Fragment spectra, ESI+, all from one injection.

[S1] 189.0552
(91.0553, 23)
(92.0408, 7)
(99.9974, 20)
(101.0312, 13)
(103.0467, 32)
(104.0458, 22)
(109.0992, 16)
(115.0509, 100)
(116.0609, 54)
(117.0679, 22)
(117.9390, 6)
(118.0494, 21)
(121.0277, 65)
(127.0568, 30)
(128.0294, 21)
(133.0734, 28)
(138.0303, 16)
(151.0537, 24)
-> C11H9O3+; most likely C11H8O3 as [M+H]+. No structure assigned. Much of the strong signal is not assigned to this ion. Observed at 8.9 min.

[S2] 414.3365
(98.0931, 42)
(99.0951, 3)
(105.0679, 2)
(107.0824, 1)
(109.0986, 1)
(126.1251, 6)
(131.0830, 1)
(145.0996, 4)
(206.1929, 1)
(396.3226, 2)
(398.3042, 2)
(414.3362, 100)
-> Composition C27H44NO2+; not identified further. Observed at 8.9 min.

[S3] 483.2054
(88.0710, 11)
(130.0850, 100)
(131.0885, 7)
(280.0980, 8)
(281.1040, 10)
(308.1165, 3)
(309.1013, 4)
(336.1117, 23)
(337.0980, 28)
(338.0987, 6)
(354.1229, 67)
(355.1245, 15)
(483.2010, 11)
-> [M+H]+ of C28H26N4O4; a weak lead is 7-Hydroxystaurosporine, CNC1CC2OC(C)(C1OC)n1c3ccccc3c3c4c(c5c6ccccc6n2c5c31)C(=O)NC4O or something close to it. Class: Indoles and derivatives. Observed at 8.9 min.
Peaks: 483.2010: C28H27N4O4+ precursor; 336.1117: C22H14N3O+ (C6H13NO3 lost); 309.1013: C21H13N2O+ (C7H14N2O3 lost); 130.0850: C6H12NO2+
Chance of each structure for C28H26N4O4 [M+H]+: 0.19 7-Hydroxystaurosporine, CNC1CC2OC(C)(C1OC)n1c3ccccc3c3c4c(c5c6ccccc6n2c5c31)C(=O)NC4O; 0.08 5'-Hydroxy-staurosporine, CNC1C(O)C2OC(C)(C1OC)n1c3ccccc3c3c4c(c5c6ccccc6n2c5c31)C(=O)NC4; 0.03 CNC1CC2OC(C)(C1CO)n1c3ccccc3c3c4c(c5c6ccccc6n2c5c31)C(=O)NC4O; 0.03 CNC1CC2OC(C)(C1OC)n1c3ccc(O)cc3c3c4c(c5c6ccccc6n2c5c31)C(=O)NC4; 0.67 not listed

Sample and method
Organism or sample type: Streptomyces fradiae
Acquired on: micrOTOF-Q II
Method: C18 reverse phase, ESI positive, micrOTOF-Q II
Extract: ethyl acetate
Medium: A1 liquid medium
Insecticidal activity class: A
Material: bacterial culture extract
Study: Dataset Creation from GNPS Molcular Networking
Tags: Marine, Bacteria
Accession: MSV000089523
